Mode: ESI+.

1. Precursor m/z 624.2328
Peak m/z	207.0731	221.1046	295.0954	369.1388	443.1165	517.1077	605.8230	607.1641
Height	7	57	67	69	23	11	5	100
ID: Likely siloxane background ion. This scan alone may not settle the call. (p = 0.93). RT 61.1 min.

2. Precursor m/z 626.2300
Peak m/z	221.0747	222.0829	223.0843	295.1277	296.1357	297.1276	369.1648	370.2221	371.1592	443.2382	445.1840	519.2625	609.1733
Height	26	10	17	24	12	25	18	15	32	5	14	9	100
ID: Likely siloxane background ion. This scan alone may not settle the call. (p = 0.93). RT 61.1 min.

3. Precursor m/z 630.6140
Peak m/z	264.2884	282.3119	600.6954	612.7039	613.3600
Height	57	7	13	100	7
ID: The ion is C42H80NO2+. This scan alone may not settle the call. Some main peaks are unassigned, so the spectrum may be mixed. RT 61.1 min.

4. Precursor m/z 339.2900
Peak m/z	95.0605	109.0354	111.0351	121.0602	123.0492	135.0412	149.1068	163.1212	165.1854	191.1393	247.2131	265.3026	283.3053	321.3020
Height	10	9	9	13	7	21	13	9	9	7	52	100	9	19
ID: The ion is C21H39O3+. This scan alone may not settle the call. Some main peaks are unassigned, so the spectrum may be mixed. RT 61.1 min.

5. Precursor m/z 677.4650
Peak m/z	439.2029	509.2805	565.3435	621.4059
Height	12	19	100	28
ann	C26H32O4P+	C31H42O4P+	C35H50O4P+	C39H58O4P+
ID: Tentative composition C43H66O4P+. (p = 0.52). RT 61.2 min.

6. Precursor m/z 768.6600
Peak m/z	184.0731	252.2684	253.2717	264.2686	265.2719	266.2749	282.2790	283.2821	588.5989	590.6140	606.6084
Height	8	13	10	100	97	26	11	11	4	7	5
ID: Tentative composition C46H88NO7+. The selected precursor is its M+2 isotope peak. RT 61.2 min.

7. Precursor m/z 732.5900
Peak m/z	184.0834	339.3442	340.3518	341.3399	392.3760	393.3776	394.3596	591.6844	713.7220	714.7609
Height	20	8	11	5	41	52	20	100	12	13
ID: Tentative composition C41H83NO7P+. This scan alone may not settle the call. Some main peaks are unassigned, so the spectrum may be mixed. RT 61.2 min.

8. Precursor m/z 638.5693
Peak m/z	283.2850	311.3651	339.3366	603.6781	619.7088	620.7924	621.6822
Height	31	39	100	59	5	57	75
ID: Tentative composition C39H76NO5+. This scan alone may not settle the call. RT 61.2 min.

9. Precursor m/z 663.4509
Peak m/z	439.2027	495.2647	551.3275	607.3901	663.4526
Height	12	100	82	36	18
ann	C26H32O4P+	C30H40O4P+	C34H48O4P+	C38H56O4P+	C42H64O4P+ precursor
ID: Likely Tris(2,4-di-tert-butylphenyl)phosphate, CC(C)(C)c1ccc(OP(=O)(Oc2ccc(C(C)(C)C)cc2C(C)(C)C)Oc2ccc(C(C)(C)C)cc2C(C)(C)C)c(C(C)(C)C)c1 or a close isomer (C42H63O4P, [M+H]+). (p = 0.75). RT 61.3 min.
Possible structures for C42H63O4P [M+H]+ (probability): 0.40 Tris(2,4-di-tert-butylphenyl)phosphate, CC(C)(C)c1ccc(OP(=O)(Oc2ccc(C(C)(C)C)cc2C(C)(C)C)Oc2ccc(C(C)(C)C)cc2C(C)(C)C)c(C(C)(C)C)c1; 0.04 tris(3,5-ditert-butylphenyl) phosphate, CC(C)(C)c1cc(OP(=O)(Oc2cc(C(C)(C)C)cc(C(C)(C)C)c2)Oc2cc(C(C)(C)C)cc(C(C)(C)C)c2)cc(C(C)(C)C)c1; 0.56 something else

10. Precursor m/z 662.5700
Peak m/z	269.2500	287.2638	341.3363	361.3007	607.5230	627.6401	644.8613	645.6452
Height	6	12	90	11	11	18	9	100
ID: The ion is C41H76NO5+. This scan alone may not settle the call. Some main peaks are unassigned, so the spectrum may be mixed. RT 61.3 min.

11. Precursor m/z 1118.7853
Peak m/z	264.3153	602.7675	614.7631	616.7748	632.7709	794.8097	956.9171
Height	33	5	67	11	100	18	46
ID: The ion is C60H112NO17+. This scan alone may not settle the call. Some main peaks are unassigned, so the spectrum may be mixed. RT 61.3 min.

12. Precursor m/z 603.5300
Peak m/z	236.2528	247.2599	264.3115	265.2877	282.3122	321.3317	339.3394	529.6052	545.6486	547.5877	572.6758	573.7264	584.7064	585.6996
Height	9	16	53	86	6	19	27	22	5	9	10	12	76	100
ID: The ion is C39H71O4+. This scan alone may not settle the call. RT 61.4 min.

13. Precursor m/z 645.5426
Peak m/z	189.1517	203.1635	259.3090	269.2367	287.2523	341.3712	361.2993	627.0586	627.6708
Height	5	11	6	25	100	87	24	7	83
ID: Tentative composition C41H73O5+. This scan alone may not settle the call. Some main peaks are unassigned, so the spectrum may be mixed. RT 61.4 min.

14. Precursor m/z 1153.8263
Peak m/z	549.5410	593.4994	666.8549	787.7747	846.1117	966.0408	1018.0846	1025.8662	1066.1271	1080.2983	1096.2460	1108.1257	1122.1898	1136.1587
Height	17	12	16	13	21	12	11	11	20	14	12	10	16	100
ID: Tentative composition C60H117N2O18+. Another ion of the same compound would help confirm this. RT 61.4 min.

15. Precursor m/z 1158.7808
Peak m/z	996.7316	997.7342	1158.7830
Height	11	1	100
ann	C54H103NNaO13+	-	C60H113NNaO18+ precursor
ID: Tentatively CCCCCCCCCCCCCC=CC(O)C(COC1OC(CO)C(O)C(OC2OC(CO)C(O)C(O)C2O)C1OC1OC(CO)C(O)C(O)C1O)NC(=O)CCCCCCCCCCCCCCCCCCCCCCC or a related isomer (C60H113NO18, [M+Na]+). (p = 0.52). RT 61.4 min.
Possible structures for C60H113NO18 [M+Na]+ (probability): 0.28 CCCCCCCCCCCCCC=CC(O)C(COC1OC(CO)C(O)C(OC2OC(CO)C(O)C(O)C2O)C1OC1OC(CO)C(O)C(O)C1O)NC(=O)CCCCCCCCCCCCCCCCCCCCCCC; 0.09 CCCCCCCCCCCCCC=CC(O)C(COC1OC(COC2OC(CO)C(OC3OC(CO)C(O)C(O)C3O)C(O)C2O)C(O)C(O)C1O)NC(=O)CCCCCCCCCCCCCCCCCCCCCCC; 0.07 CCCCCCCCCCCCCC=CC(O)C(COC1OC(CO)C(OC2OC(CO)C(OC3OC(CO)C(O)C(O)C3O)C(O)C2O)C(O)C1O)NC(=O)CCCCCCCCCCCCCCCCCCCCCCC; 0.05 iGb3Cer d18:1/24:0, CCCCCCCCCCCCCC=CC(O)C(COC1OC(CO)C(OC2OC(CO)C(O)C(OC3OC(CO)C(O)C(O)C3O)C2O)C(O)C1O)NC(=O)CCCCCCCCCCCCCCCCCCCCCCC; 0.51 something else

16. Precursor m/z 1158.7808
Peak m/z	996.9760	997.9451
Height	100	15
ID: Tentative composition C60H113NNaO18+. This scan alone may not settle the call. RT 61.4 min.

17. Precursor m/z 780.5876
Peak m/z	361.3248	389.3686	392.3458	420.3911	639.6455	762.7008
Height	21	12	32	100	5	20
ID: The ion is C45H83NO7P+. Class: Glycerophospholipids. This scan alone may not settle the call. (p = 0.98). RT 61.5 min.

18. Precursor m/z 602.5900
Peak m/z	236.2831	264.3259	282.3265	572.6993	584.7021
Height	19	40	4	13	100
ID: The ion is C40H76NO2+. This scan alone may not settle the call. Some main peaks are unassigned, so the spectrum may be mixed. RT 61.5 min.

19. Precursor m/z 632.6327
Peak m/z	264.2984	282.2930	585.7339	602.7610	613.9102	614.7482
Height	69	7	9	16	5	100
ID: Tentative composition C42H82NO2+. This scan alone may not settle the call. Some main peaks are unassigned, so the spectrum may be mixed. RT 61.5 min.

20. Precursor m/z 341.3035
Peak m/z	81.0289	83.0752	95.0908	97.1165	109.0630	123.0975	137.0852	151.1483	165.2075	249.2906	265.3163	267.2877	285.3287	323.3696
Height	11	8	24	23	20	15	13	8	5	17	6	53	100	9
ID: The ion is C21H41O3+. This scan alone may not settle the call. RT 61.5 min.

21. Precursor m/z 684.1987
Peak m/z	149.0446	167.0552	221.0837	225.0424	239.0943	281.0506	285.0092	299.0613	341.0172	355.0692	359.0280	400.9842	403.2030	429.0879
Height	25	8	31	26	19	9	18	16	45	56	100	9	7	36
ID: Likely siloxane background ion. (p = 0.95). RT 61.6 min.

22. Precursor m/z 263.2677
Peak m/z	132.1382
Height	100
ann	C7H18NO+
ID: Tentative composition C14H35N2O2+. (p = 0.74). RT 61.6 min.

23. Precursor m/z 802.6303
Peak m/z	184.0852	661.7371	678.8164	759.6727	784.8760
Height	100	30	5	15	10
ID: Tentative composition C45H89NO8P+. This scan alone may not settle the call. (p = 0.69). RT 61.8 min.

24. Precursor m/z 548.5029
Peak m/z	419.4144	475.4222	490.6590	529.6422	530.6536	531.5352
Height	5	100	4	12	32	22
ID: Tentative composition C35H66NO3+. This scan alone may not settle the call. RT 61.8 min.

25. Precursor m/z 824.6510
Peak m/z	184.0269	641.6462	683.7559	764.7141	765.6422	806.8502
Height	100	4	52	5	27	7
ann	-	C41H85O4+	-	-	-	-
ID: Tentative composition C48H91NO7P+. This scan alone may not settle the call. (p = 0.70). RT 61.8 min.

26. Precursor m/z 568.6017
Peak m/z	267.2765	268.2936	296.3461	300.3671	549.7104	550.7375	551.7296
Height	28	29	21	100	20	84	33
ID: The ion is C37H78NO2+. This scan alone may not settle the call. RT 61.9 min.

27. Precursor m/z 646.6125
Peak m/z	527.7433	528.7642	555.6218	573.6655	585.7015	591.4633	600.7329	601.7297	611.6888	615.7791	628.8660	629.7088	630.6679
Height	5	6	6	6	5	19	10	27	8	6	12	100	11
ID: Tentative composition C42H80NO3+. This scan alone may not settle the call. Some main peaks are unassigned, so the spectrum may be mixed. RT 61.9 min.

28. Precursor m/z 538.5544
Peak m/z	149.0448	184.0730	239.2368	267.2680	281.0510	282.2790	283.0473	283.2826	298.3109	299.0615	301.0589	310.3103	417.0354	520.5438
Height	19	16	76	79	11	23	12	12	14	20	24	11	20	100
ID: Precursor loses H2O to 520.5438. No confident formula. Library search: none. RT 61.9 min.

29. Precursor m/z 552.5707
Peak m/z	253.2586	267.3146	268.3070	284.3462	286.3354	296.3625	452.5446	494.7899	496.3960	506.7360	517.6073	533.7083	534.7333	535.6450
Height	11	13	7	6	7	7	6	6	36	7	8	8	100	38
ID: Tentative composition C36H74NO2+. This scan alone may not settle the call. RT 62.0 min.

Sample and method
Source: Homo sapiens
Instrument: LTQ Orbitrap Velos
Time: 24 h
Method: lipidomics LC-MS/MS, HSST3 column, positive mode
Treatment: mock infection (control)
Material: primary lung fibroblasts
Title: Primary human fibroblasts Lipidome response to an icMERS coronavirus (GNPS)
